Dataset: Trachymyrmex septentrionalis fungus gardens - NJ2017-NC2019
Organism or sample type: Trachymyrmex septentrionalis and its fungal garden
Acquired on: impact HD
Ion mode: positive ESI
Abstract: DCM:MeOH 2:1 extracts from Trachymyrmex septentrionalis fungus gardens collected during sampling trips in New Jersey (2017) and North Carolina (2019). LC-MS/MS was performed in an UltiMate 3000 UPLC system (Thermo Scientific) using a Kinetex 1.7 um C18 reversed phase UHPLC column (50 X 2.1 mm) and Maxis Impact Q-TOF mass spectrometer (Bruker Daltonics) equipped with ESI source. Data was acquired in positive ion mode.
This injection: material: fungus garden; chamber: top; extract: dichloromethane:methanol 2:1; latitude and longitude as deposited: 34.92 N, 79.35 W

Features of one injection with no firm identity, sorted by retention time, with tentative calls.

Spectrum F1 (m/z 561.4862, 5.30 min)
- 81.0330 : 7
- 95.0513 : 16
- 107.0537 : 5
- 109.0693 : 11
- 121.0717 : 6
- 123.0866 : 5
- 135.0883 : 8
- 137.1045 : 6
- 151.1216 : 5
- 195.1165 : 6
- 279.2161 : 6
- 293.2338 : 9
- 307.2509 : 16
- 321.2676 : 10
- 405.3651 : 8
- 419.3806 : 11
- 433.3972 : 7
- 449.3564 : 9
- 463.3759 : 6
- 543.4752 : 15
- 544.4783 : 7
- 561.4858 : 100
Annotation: Mass differences fit H2O to 543.4752. By mass alone: 81.0330 C5H5O+.

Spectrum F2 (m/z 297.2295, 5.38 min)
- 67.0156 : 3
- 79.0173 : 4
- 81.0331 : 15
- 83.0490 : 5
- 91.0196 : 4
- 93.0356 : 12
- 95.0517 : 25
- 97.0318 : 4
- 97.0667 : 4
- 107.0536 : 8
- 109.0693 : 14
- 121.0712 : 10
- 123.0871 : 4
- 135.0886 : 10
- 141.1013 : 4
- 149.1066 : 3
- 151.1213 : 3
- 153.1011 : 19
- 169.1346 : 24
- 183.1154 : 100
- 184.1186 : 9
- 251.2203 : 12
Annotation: By mass alone: 83.0490 C5H7O+, 81.0331 C5H5O+.

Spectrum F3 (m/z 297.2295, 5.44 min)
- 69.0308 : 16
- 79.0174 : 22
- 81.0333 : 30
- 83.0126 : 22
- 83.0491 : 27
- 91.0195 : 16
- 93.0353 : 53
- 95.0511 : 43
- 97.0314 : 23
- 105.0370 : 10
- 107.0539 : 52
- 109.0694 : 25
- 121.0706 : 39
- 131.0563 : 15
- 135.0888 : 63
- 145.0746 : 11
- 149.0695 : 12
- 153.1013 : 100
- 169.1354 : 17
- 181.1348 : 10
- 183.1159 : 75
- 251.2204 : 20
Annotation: By mass alone: 83.0491 C5H7O+, 83.0126 C4H3O2+, 81.0333 C5H5O+.

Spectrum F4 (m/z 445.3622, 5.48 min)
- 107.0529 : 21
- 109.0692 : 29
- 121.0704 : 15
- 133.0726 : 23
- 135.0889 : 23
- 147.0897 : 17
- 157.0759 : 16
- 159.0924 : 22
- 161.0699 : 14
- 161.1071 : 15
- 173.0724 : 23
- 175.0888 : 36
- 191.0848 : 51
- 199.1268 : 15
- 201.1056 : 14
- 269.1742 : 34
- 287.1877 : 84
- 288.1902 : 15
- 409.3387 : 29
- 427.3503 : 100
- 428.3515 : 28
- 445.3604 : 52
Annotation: Mass differences fit H2O to 427.3503. By mass alone: 161.1071 C10H13N2+, 157.0759 C10H9N2+.

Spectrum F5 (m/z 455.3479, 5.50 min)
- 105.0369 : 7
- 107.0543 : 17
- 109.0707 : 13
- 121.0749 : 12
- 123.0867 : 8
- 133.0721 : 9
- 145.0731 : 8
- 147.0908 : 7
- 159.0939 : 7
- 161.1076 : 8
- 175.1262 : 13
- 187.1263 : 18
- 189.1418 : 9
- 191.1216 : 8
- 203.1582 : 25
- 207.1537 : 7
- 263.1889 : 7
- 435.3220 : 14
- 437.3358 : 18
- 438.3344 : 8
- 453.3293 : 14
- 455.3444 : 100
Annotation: Mass differences fit H2O to 437.3358. By mass alone: 161.1076 C10H13N2+.

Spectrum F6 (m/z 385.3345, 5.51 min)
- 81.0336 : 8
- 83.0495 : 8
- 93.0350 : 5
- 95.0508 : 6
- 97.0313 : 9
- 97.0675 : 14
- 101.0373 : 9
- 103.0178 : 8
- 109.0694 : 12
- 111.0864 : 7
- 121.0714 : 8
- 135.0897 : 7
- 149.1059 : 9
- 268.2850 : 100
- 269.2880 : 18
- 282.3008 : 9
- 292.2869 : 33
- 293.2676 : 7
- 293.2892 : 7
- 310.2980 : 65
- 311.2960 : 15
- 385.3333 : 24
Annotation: By mass alone: 83.0495 C5H7O+, 81.0336 C5H5O+.

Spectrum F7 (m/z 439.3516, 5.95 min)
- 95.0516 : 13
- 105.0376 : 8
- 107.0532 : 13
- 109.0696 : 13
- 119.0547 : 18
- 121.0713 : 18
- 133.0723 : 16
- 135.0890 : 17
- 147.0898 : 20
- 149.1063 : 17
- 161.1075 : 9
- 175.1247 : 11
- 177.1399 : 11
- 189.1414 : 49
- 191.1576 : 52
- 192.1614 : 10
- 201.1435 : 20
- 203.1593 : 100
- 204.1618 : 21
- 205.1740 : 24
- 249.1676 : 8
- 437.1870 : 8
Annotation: By mass alone: 161.1075 C10H13N2+.

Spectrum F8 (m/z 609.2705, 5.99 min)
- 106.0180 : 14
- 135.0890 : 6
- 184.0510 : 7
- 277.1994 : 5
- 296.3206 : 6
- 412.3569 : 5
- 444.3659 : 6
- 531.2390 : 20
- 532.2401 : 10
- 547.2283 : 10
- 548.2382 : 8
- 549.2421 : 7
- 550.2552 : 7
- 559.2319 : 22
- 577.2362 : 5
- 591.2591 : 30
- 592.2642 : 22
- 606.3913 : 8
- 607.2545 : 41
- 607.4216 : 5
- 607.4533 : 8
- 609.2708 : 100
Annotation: Mass differences fit H2O to 591.2591. Ion formula probably C34H41O10+.

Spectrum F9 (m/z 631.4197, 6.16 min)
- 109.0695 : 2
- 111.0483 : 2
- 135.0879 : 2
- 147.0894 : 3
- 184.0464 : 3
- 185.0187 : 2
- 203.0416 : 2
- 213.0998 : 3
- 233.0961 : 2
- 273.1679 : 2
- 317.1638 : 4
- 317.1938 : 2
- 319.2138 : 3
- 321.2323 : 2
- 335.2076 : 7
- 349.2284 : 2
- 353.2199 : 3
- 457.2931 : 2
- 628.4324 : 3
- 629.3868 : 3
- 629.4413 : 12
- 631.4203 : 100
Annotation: Ion formula probably C35H60NaO8+. A better scan would help confirm this.

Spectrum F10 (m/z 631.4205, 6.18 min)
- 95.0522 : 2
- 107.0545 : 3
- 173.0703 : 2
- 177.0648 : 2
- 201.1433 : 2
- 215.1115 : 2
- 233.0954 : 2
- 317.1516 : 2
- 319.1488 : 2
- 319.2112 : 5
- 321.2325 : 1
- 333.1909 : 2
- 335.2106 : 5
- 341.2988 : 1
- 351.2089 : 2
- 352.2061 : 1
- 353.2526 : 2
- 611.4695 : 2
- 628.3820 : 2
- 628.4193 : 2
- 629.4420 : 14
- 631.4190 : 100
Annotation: Ion formula probably C35H60NaO8+. A better scan would help confirm this.

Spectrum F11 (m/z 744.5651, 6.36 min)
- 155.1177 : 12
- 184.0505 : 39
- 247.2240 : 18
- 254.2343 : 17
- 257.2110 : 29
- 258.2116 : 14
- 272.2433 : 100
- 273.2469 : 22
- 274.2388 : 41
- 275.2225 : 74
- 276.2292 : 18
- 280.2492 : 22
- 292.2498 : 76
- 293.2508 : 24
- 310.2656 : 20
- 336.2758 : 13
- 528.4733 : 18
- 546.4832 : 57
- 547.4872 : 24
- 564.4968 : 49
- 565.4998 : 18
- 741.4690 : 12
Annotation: Ion formula probably C41H78NO10+.

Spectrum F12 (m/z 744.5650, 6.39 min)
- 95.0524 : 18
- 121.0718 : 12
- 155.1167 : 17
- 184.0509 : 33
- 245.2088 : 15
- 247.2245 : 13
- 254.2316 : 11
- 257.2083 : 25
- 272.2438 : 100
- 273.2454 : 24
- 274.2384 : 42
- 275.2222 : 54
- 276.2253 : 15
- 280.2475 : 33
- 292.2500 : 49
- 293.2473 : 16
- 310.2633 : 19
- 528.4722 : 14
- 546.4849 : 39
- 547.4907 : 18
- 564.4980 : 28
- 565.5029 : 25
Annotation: Ion formula probably C41H78NO10+.

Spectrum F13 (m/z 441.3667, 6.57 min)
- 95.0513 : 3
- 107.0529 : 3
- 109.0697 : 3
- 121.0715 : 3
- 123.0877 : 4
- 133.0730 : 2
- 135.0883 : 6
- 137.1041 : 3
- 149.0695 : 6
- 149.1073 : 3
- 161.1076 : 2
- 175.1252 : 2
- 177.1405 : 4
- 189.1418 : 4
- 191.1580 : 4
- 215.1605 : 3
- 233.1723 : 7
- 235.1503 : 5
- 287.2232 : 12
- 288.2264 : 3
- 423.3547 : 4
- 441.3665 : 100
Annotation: Mass differences fit H2O to 423.3547. By mass alone: 161.1076 C10H13N2+, 149.1073 C9H13N2+.

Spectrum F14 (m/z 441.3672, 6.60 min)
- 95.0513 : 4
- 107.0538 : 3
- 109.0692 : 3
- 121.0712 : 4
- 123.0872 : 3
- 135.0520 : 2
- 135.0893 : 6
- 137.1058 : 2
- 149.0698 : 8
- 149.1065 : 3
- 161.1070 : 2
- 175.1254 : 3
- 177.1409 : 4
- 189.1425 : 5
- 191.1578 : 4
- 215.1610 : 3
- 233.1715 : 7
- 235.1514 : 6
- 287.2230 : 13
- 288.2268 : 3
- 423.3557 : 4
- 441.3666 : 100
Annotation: Mass differences fit H2O to 423.3557. By mass alone: 161.1070 C10H13N2+.

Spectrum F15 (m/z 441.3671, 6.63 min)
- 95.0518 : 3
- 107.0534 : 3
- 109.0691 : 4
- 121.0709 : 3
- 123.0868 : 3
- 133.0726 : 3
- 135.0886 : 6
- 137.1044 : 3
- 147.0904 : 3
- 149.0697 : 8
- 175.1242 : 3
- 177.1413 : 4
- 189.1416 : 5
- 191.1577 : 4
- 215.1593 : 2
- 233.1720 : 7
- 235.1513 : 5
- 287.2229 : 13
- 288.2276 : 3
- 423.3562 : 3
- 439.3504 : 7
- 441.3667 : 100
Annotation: Mass differences fit H2O to 423.3562.
